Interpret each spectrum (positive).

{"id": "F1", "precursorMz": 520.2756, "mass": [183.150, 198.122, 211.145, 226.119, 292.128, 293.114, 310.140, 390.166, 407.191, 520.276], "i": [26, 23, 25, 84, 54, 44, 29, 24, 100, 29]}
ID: Ion C25H38N5O7+, likely [M+H]+ of C25H37N5O7; structure open. A better scan would help confirm this. Elutes at 198 s.
Structure candidates for C25H37N5O7 [M+H]+, most likely first: CCC(C)C(N)C(=O)N1CCCC1C(=O)NC(CCC(N)=O)C(=O)NC(Cc1ccc(O)cc1)C(=O)O (in silico) (0.11); CC(C)CC(N)C(=O)N1CCCC1C(=O)NC(CCC(N)=O)C(=O)NC(Cc1ccc(O)cc1)C(=O)O (in silico) (0.04); other (0.85)
Peak assignments: m/z 520.276 C25H38N5O7+ (precursor); m/z 407.191 C19H27N4O6+; m/z 390.166 C19H24N3O6+; m/z 310.140 C14H20N3O5+; m/z 293.114 C14H17N2O5+; m/z 292.128 C14H18N3O4+; m/z 226.119 C10H16N3O3+; m/z 211.145 C11H19N2O2+; m/z 198.122 C9H16N3O2+; m/z 183.150 C10H19N2O+

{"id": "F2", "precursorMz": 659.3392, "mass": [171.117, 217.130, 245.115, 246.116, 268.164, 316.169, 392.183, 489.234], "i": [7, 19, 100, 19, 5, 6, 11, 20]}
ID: [M+H]+ of C32H46N6O9; probably CC(NC(=O)C(N)C(C)C)C(=O)N1CCCC1C(=O)NC(Cc1ccccc1)C(=O)N1CCCC1C(=O)NC(CCC(=O)O)C(=O)O or a near isomer. Elutes at 223 s.
Structure candidates for C32H46N6O9 [M+H]+, most likely first: CC(NC(=O)C(N)C(C)C)C(=O)N1CCCC1C(=O)NC(Cc1ccccc1)C(=O)N1CCCC1C(=O)NC(CCC(=O)O)C(=O)O (0.79); other (0.21)
Peak assignments: m/z 268.164 C13H22N3O3+; m/z 217.130 C8H17N4O3+; m/z 171.117 C13H15+

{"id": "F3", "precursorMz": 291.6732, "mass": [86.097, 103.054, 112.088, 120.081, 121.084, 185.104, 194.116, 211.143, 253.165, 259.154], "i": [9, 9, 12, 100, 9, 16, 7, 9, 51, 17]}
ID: Fragments with one fitting formula: 86.097 C5H12N+. Elutes at 244 s.

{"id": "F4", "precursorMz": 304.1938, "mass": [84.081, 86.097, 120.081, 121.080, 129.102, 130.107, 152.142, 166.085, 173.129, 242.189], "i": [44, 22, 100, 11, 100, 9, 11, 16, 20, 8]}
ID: Fragments with one fitting formula: 86.097 C5H12N+, 84.081 C5H10N+. Often a marker: 86.097 (leucine or isoleucine immonium), 84.081 (lysine or pipecolate immonium); isomers are possible. Elutes at 231 s.

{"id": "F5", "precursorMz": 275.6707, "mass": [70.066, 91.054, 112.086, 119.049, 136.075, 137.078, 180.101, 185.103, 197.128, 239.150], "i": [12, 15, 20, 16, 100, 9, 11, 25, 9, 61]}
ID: Fragments with one fitting formula: 70.066 C4H8N+. Elutes at 191 s.

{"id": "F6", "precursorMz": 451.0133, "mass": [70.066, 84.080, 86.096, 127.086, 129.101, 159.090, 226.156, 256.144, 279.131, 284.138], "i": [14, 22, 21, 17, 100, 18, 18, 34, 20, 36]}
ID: Fragments with one fitting formula: 86.096 C5H12N+, 84.080 C5H10N+, 70.066 C4H8N+. Often a marker: 86.096 (leucine or isoleucine immonium), 84.080 (lysine or pipecolate immonium); isomers are possible. Elutes at 234 s.

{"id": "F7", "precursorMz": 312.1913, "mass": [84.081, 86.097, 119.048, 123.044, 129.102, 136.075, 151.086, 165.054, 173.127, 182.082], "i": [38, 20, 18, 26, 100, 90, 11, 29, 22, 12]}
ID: Tentative composition C15H26N3O4+. Elutes at 182 s.
Structure candidates for C15H22N2O4 [M+NH4]+, most likely first: 2-(6-aminohexanoylamino)-3-(4-hydroxyphenyl)propanoic acid, NCCCCCC(=O)NC(Cc1ccc(O)cc1)C(=O)O (0.08); Ile-Tyr, CCC(C)C(N)C(=O)NC(Cc1ccc(O)cc1)C(=O)O (0.04); H-Leu-Tyr-OH, CC(C)CC(N)C(=O)NC(Cc1ccc(O)cc1)C(=O)O (0.04); other (0.84)
Peak assignments: m/z 182.082 C9H12NO3+; m/z 173.127 C8H17N2O2+; m/z 165.054 C9H9O3+; m/z 151.086 C8H11N2O+; m/z 136.075 C8H10NO+; m/z 129.102 C6H13N2O+; m/z 123.044 C7H7O2+; m/z 119.048 C8H7O+; m/z 86.097 C5H12N+; m/z 84.081 C5H10N+

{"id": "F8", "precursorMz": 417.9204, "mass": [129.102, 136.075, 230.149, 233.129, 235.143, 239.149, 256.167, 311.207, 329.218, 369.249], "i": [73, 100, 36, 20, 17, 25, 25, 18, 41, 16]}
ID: No annotation. Elutes at 240 s.

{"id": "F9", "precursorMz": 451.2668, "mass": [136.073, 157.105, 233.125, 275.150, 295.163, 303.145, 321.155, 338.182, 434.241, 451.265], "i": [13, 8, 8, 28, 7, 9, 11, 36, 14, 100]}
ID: [M+H]+ of C21H34N6O5; a weak lead is Arg-Tyr-Ile, CCC(C)C(NC(=O)C(Cc1ccc(O)cc1)NC(=O)C(N)CCCN=C(N)N)C(=O)O or something close to it. Class: Polypeptides. Elutes at 190 s.
Peak assignments: m/z 451.265 C21H35N6O5+ (precursor); m/z 434.241 C21H32N5O5+ (NH3 lost); m/z 338.182 C15H24N5O4+; m/z 321.155 C15H21N4O4+; m/z 303.145 C15H19N4O3+; m/z 275.150 C14H19N4O2+; m/z 233.125 C8H17N4O4+

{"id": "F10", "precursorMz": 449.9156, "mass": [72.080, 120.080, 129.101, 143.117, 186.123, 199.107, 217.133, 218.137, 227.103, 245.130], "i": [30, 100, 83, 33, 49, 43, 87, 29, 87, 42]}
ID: Fragments with one fitting formula: 120.080 C8H10N+, 72.080 C4H10N+. Often a marker: 120.080 (phenylalanine immonium); isomers are possible. Elutes at 237 s.

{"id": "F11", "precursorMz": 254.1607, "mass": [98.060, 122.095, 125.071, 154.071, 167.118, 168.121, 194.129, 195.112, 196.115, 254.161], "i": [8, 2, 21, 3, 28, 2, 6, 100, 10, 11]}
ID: [M+H]+ of C11H19N5O2; a weak lead is Verpacamide A, NC(N)=NCCCC1NC(=O)C2CCCN2C1=O or something close to it. Class: Carboxylic acids and derivatives. Elutes at 24 s.
Structure candidates for C11H19N5O2 [M+H]+, most likely first: Verpacamide A, NC(N)=NCCCC1NC(=O)C2CCCN2C1=O (0.58); other (0.42)
Peak assignments: m/z 254.161 C11H20N5O2+ (precursor); m/z 195.112 C10H15N2O2+ (CH5N3 lost); m/z 194.129 C10H16N3O+ (CH4N2O lost); m/z 167.118 C9H15N2O+ (C2H5N3O lost); m/z 125.071 C6H9N2O+; m/z 98.060 C5H8NO+

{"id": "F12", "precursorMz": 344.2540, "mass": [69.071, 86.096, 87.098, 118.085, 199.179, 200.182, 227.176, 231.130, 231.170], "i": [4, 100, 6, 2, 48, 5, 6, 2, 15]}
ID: [M+H]+ of C17H33N3O4; a weak lead is Leu-Ile-Val, CCC(C)C(NC(=O)C(N)CC(C)C)C(=O)NC(C(=O)O)C(C)C or something close to it. Elutes at 209 s.
Structure candidates for C17H33N3O4 [M+H]+, most likely first: Ile-Ile-Val, CCC(C)C(N)C(=O)NC(C(=O)NC(C(=O)O)C(C)C)C(C)CC (0.18); Leu-Ile-Val, CCC(C)C(NC(=O)C(N)CC(C)C)C(=O)NC(C(=O)O)C(C)C (0.07); Ile-Leu-Val, CCC(C)C(N)C(=O)NC(CC(C)C)C(=O)NC(C(=O)O)C(C)C (0.07); Leu-Leu-Val, CC(C)CC(N)C(=O)NC(CC(C)C)C(=O)NC(C(=O)O)C(C)C (0.05); other (0.63)
Peak assignments: m/z 231.170 C11H23N2O3+; m/z 227.176 C12H23N2O2+; m/z 199.179 C11H23N2O+; m/z 86.096 C5H12N+

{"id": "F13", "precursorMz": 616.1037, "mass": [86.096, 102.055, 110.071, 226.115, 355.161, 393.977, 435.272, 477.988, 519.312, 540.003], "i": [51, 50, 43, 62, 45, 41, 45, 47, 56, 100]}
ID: Fragments with one fitting formula: 102.055 C4H8NO2+, 86.096 C5H12N+. Often a marker: 86.096 (leucine or isoleucine immonium); isomers are possible. Elutes at 244 s.

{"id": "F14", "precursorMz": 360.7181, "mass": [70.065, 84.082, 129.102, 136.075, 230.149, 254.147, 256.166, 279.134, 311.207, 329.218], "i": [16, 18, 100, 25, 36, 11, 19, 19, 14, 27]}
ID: Fragments with one fitting formula: 70.065 C4H8N+. Often a marker: 70.065 (proline immonium); isomers are possible. Elutes at 208 s.

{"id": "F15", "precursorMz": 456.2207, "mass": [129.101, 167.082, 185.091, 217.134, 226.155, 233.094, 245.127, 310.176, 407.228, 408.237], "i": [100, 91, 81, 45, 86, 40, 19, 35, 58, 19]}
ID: Not annotated. Elutes at 231 s.

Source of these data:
Source given for the study: food metagenome
Mass spectrometer: maXis
Sample: setting: solid material, frozen; method: C18 reverse phase UHPLC, ESI positive, Bruker maXis impact HD; material: Cheese_cow_soft_not_bloomy; extract: ethanol-water (19:1)
Data set: GFOP - Food - Beverage - Data set 1
